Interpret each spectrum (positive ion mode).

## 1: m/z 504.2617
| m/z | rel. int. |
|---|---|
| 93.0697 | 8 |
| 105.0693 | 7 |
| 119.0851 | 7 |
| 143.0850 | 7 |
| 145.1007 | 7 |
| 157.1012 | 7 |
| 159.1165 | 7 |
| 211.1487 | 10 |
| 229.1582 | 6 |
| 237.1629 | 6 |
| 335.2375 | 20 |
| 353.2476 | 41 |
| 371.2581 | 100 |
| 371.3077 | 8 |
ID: [M+NH4]+ of C24H38O8S; a weak lead is CC(CCC(=O)O)C1CCC2C3C(OS(=O)(=O)O)CC4CC(=O)CCC4(C)C3CC(O)C12C or something close to it. Class: Steroids and steroid derivatives. Retention time: 6.6 min.
Assigned peaks: 371.2581 = C21H39O3S+; 335.2375 = C21H35OS+; 237.1629 = C18H21+; 229.1582 = C16H21O+; 159.1165 = C12H15+; 157.1012 = C12H13+; 145.1007 = C11H13+; 143.0850 = C11H11+; 119.0851 = C9H11+; 105.0693 = C8H9+; 93.0697 = C7H9+
Chance of each structure for C24H38O8S [M+NH4]+: CC(CCC(=O)O)C1CCC2C3C(OS(=O)(=O)O)CC4CC(=O)CCC4(C)C3CC(O)C12C: 0.40; CC(CCC(=O)O)C1CCC2C3C(O)CC4CC(=O)CCC4(C)C3CC(OS(=O)(=O)O)C12C (in silico): 0.03; CC(CCC(=O)O)C1CCC2C3C(O)C=C4CC(OS(=O)(=O)O)CCC4(C)C3CC(O)C12C (in silico): 0.03; none of these: 0.54

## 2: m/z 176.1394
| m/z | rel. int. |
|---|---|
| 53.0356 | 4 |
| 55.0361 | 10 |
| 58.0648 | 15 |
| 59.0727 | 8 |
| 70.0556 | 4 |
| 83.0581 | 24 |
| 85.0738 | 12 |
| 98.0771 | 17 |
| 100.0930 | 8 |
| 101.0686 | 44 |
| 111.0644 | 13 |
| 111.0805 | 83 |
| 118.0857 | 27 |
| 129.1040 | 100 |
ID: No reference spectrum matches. Formula: undetermined. Low-mass fragments fit 118.0857 C5H12NO2+, 58.0648 C3H8N+. Retention time: 7.6 min.

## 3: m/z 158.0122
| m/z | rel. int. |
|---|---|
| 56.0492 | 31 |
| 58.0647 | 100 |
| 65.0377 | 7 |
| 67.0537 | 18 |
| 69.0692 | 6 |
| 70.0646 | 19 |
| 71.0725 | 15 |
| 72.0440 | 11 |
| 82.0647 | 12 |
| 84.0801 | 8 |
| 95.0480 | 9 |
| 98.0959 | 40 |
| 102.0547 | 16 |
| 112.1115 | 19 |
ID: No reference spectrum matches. Formula: undetermined. Retention time: 7.1 min.

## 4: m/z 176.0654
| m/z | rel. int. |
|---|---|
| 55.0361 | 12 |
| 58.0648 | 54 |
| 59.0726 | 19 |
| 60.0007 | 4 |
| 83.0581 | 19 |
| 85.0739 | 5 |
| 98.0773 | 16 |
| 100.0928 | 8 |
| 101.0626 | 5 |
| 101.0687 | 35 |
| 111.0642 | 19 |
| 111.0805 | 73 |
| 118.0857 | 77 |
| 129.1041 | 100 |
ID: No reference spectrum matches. Formula: undetermined. Retention time: 7.7 min.

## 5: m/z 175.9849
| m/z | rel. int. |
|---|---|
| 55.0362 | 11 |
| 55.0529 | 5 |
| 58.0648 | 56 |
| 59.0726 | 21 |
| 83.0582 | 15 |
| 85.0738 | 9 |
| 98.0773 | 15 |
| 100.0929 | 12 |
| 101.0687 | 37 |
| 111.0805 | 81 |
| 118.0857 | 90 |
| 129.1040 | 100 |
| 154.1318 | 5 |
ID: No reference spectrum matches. Formula: undetermined. Retention time: 7.8 min.

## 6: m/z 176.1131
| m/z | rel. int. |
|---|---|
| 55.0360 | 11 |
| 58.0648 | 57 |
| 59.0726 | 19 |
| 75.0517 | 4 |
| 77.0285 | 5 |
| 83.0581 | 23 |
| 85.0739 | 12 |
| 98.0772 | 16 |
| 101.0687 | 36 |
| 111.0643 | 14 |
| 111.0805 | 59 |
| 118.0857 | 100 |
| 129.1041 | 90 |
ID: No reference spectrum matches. Formula: undetermined. Low-mass fragments fit 118.0857 C5H12NO2+. Retention time: 7.8 min.

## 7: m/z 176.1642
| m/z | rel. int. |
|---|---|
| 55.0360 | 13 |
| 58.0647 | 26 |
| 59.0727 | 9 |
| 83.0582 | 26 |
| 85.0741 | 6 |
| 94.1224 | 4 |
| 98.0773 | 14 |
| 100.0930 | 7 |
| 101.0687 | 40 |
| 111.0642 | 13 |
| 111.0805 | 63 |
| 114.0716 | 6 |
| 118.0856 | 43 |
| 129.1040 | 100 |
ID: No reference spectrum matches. Formula: undetermined. Low-mass fragments fit 118.0856 C5H12NO2+, 58.0647 C3H8N+. Retention time: 7.6 min.

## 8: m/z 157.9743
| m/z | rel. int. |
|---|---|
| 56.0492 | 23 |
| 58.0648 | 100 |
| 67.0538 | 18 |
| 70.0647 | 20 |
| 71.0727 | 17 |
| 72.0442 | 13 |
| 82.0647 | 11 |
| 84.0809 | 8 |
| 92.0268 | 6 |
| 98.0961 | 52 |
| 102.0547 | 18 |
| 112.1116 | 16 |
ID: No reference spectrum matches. Formula: undetermined. Retention time: 7.2 min.

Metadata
MS platform: Orbitrap ID-X
Method: MS2 acquisition, positive mode, Orbitrap ID-X
Run type: pooled QC
Title: Cold Spring Harbor metabolomics course Fecal,cecal,embryo mouse data
Keywords: fecal, cecum, embyo, mouse
Repository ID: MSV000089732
